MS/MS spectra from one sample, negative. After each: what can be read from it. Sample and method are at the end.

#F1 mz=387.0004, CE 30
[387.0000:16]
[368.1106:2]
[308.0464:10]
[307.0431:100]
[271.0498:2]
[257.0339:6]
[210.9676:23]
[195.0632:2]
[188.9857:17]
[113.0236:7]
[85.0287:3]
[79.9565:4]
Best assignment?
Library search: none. No formula scored well. Losses from the precursor: SO3 to 307.0431, C6H8O6 to 210.9676.

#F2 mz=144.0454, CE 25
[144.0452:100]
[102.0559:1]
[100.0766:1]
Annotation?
C9H6NO-; most likely C9H7NO as [M-H]-. No structure assigned.

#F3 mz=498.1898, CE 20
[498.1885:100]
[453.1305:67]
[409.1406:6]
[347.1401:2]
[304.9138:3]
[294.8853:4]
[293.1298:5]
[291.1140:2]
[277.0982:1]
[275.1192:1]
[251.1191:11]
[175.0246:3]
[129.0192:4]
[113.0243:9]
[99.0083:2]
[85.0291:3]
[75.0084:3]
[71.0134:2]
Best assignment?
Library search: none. No formula scored well. Losses from the precursor: C2H7N to 453.1305. Low-mass fragments fit 113.0243 C5H5O3-.

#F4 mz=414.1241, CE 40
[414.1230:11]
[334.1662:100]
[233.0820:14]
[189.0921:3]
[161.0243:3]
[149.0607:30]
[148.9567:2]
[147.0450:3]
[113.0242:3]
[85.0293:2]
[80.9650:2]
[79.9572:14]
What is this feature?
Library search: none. Tentative formulas, best first: C18H24NO8S-, score 0.59. Top candidate: [M-H]- of C18H25NO8S. Assuming C18H24NO8S-: assigned ions: 334.1662 C18H24NO5-, 233.0820 C13H13O4-, 149.0607 C9H9O2-. Losses from the precursor: SO3 to 334.1662.

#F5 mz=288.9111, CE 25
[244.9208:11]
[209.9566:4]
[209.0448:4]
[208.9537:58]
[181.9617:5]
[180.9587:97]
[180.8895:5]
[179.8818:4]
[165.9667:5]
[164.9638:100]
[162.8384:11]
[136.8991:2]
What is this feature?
Reads as inorganic or metal-containing ion.

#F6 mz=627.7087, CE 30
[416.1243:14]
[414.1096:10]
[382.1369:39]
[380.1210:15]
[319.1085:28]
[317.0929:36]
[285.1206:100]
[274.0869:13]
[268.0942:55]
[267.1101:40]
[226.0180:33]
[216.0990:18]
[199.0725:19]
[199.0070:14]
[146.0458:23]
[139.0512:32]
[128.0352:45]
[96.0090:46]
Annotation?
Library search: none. No formula scored well. Low-mass fragments fit 128.0352 C5H6NO3-, 96.0090 C4H2NO2-.

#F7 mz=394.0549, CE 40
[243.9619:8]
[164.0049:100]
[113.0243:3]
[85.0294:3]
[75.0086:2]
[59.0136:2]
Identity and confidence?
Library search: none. Tentative formulas, best first: C16H16N3O5S2-, score 0.67. Top candidate: [M-H]- of C16H17N3O5S2.

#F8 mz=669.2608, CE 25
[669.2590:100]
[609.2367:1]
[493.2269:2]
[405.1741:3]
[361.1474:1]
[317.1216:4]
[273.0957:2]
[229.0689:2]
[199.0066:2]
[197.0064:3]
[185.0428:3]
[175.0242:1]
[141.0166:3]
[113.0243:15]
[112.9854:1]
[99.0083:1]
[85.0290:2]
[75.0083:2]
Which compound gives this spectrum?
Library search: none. No formula scored well. Losses from the precursor: C6H8O6 to 493.2269. Low-mass fragments fit 113.0243 C5H5O3-, 99.0083 C4H3O3-, 75.0083 C2H3O3-.

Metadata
Study organism: Homo sapiens
Study: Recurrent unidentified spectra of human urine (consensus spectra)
